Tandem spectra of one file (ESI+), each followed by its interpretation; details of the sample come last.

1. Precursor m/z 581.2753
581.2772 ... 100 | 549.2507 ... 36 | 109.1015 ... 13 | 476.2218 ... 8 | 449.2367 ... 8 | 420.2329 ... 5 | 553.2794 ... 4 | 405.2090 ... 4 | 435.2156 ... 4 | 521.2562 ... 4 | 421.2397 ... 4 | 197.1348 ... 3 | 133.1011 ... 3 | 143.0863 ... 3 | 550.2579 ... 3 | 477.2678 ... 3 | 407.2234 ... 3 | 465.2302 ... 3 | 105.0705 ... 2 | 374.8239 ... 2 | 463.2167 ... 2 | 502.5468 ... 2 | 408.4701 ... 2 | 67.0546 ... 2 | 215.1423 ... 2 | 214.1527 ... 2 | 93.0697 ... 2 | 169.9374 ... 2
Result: Ion formula probably C34H37N4O5+. Likely class: Tetrapyrroles and derivatives. Confidence 0.57. RT = 604 s.
Annotated peaks: m/z 581.2772 precursor; m/z 553.2794 C33H37N4O4+; m/z 549.2507 C33H33N4O4+; m/z 521.2562 C32H33N4O3+; m/z 477.2678 C31H33N4O+; m/z 465.2302 C29H29N4O2+; m/z 420.2329 C30H30NO+; m/z 143.0863 C11H11+; m/z 133.1011 C10H13+; m/z 109.1015 C8H13+; m/z 105.0705 C8H9+; m/z 93.0697 C7H9+; m/z 67.0546 C5H7+

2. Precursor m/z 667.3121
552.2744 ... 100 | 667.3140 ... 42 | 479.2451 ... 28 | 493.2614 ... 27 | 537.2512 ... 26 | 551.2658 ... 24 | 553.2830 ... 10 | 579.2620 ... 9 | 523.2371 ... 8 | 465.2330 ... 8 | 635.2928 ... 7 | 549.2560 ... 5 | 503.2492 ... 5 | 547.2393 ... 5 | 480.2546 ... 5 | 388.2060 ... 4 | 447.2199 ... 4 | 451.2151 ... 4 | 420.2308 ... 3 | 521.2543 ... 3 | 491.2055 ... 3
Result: Ion C38H43N4O7+, likely [M+H]+ of C38H42N4O7; structure open. Confidence 0.77. RT = 605 s.
Annotated peaks: m/z 667.3140 precursor; m/z 579.2620 C34H35N4O5+; m/z 553.2830 C33H37N4O4+; m/z 551.2658 C33H35N4O4+; m/z 537.2512 C32H33N4O4+; m/z 480.2546 C32H34NO3+; m/z 465.2330 C22H33N4O7+

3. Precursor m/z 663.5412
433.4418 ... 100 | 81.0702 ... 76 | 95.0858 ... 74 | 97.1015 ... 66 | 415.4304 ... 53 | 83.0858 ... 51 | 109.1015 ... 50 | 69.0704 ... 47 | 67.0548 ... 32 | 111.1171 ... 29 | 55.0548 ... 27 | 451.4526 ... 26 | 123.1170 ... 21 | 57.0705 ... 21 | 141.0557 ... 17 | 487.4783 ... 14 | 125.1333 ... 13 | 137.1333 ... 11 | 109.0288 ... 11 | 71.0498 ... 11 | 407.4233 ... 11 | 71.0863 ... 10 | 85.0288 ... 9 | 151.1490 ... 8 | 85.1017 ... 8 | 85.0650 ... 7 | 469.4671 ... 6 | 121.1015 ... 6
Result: Ion formula probably C37H75O9+. Confidence 0.67. RT = 610 s.
Annotated peaks: m/z 451.4526 C30H59O2+; m/z 151.1490 C11H19+; m/z 141.0557 C7H9O3+; m/z 137.1333 C10H17+; m/z 125.1333 C9H17+; m/z 123.1170 C9H15+; m/z 121.1015 C9H13+; m/z 111.1171 C8H15+; m/z 109.1015 C8H13+; m/z 109.0288 C6H5O2+; m/z 97.1015 C7H13+; m/z 95.0858 C7H11+; m/z 85.1017 C6H13+; m/z 85.0650 C5H9O+; m/z 85.0288 C4H5O2+; m/z 83.0858 C6H11+; m/z 81.0702 C6H9+; m/z 71.0863 C5H11+; m/z 71.0498 C4H7O+; m/z 69.0704 C5H9+; m/z 67.0548 C5H7+; m/z 57.0705 C4H9+; m/z 55.0548 C4H7+

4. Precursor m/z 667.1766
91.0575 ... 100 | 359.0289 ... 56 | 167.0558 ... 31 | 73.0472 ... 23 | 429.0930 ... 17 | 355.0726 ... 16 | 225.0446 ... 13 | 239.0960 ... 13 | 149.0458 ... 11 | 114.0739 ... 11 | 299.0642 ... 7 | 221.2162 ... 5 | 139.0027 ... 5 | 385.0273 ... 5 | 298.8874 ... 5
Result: Reads as siloxane background ion. Confidence 0.95. RT = 616 s

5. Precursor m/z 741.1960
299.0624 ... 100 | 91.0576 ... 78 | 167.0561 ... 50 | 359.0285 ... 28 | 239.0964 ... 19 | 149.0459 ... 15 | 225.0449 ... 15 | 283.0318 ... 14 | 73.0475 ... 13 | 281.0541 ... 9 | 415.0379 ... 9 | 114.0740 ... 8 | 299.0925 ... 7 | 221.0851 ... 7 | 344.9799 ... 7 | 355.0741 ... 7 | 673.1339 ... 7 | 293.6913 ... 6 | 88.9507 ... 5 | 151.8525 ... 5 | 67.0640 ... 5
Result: Reads as siloxane background ion. Confidence 0.95. RT = 622 s

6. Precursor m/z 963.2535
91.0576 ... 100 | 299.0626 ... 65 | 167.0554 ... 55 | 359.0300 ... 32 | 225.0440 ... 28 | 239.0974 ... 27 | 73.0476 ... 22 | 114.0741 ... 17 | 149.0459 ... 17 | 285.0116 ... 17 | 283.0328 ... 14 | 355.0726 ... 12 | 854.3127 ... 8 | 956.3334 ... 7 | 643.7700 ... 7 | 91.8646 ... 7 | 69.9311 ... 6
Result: Reads as siloxane background ion. Confidence 0.95. RT = 652 s

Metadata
Organism or sample type: Cyanobacteria
Instrument: Q Exactive
Preparation in this study: Crude extract and SPE fractions of cyanobacterium; C18 Kinetex 100 x 2.1 mm 1.6 um column; Q Exactive positive mode data-dependent MS2 with varying top-N; 5 uL injection.
Method: Q Exactive positive, data-dependent top 4
Data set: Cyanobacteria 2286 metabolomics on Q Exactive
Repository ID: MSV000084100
